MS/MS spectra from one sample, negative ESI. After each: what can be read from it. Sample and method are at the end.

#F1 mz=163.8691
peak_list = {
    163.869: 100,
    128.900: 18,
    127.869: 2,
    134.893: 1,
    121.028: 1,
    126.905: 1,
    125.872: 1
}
Reads as inorganic or metal-containing ion. It comes off at 30.6 min. CE 21.5.

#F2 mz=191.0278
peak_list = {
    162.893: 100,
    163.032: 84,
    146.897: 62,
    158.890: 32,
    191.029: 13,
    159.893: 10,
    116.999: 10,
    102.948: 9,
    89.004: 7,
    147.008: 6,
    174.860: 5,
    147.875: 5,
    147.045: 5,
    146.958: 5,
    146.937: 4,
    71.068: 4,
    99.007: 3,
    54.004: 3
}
Reads as inorganic or metal-containing ion. The spectrum may be mixed. It comes off at 31.8 min. CE 21.5.

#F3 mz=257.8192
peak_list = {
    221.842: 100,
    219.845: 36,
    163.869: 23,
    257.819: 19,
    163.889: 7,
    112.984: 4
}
Reads as inorganic or metal-containing ion. It comes off at 30.9 min. CE 21.5.

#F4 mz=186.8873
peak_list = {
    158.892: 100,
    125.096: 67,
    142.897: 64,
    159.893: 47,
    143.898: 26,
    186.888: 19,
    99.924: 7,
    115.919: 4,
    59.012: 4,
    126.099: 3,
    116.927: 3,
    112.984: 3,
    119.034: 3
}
Reads as inorganic or metal-containing ion. The spectrum may be mixed. It comes off at 30.7 min. CE 21.5.

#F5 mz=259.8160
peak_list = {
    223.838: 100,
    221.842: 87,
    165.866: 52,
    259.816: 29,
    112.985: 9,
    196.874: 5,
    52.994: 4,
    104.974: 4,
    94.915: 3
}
Reads as inorganic or metal-containing ion. It comes off at 30.7 min. CE 21.5.

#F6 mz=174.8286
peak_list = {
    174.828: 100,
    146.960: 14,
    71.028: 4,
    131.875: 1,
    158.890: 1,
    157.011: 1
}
Reads as inorganic or metal-containing ion. The spectrum may be mixed. It comes off at 30.4 min. CE 21.5.

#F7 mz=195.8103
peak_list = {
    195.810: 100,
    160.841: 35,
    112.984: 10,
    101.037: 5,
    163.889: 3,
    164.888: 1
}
Reads as inorganic or metal-containing ion. It comes off at 30.0 min. CE 21.5.

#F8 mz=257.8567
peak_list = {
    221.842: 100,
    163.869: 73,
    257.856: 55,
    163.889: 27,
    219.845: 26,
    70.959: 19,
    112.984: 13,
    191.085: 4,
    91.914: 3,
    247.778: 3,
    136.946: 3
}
Reads as inorganic or metal-containing ion. The spectrum may be mixed. It comes off at 31.3 min. CE 21.5.

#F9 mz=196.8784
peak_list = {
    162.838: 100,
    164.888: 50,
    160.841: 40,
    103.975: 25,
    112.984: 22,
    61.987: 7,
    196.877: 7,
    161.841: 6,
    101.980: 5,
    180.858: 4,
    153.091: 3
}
Reads as inorganic or metal-containing ion. It comes off at 30.2 min. CE 21.5.

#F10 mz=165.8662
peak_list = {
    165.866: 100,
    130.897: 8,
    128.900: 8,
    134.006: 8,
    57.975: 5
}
Reads as inorganic or metal-containing ion. The spectrum may be mixed. It comes off at 30.7 min. CE 21.5.

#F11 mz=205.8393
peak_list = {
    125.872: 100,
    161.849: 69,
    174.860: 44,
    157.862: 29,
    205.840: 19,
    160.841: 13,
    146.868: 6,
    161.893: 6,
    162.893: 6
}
Reads as inorganic or metal-containing ion. It comes off at 30.7 min. CE 21.5.

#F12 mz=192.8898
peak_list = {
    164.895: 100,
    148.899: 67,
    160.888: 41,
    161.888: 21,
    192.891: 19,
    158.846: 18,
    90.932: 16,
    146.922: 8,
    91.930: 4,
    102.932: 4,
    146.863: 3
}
Reads as inorganic or metal-containing ion. It comes off at 30.9 min. CE 21.5.

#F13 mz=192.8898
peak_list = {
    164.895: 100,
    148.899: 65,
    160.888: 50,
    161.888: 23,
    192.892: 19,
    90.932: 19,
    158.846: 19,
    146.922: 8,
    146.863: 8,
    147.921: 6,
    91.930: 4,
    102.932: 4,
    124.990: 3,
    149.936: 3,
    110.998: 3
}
Neutral losses: CO to 164.895, CO2 to 148.899. Formula: undetermined. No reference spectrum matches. It comes off at 30.4 min. CE 21.5.

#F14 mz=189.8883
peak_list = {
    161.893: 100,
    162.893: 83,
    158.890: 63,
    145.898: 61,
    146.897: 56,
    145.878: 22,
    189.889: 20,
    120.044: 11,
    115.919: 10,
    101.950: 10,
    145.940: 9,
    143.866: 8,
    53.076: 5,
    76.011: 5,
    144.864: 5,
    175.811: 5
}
Reads as inorganic or metal-containing ion. It comes off at 30.2 min. CE 21.5.

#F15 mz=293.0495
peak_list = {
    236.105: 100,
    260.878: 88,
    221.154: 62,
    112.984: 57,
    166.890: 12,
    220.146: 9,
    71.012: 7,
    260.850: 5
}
Reads as inorganic or metal-containing ion. The spectrum may be mixed. It comes off at 30.9 min. CE 21.5.

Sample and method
Organism or sample type: Solanum lycopersicum
Mass spectrometer: Thermo Q Exactive Plus Orbitrap
Study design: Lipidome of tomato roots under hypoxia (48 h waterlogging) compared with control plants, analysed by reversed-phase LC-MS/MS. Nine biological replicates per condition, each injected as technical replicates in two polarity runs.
This injection: extract: isopropanol/chloroform/methanol lipid extraction; method: C30 reversed phase, negative mode; material: roots; treatment: control (no waterlogging); strain: Moneymaker
Title: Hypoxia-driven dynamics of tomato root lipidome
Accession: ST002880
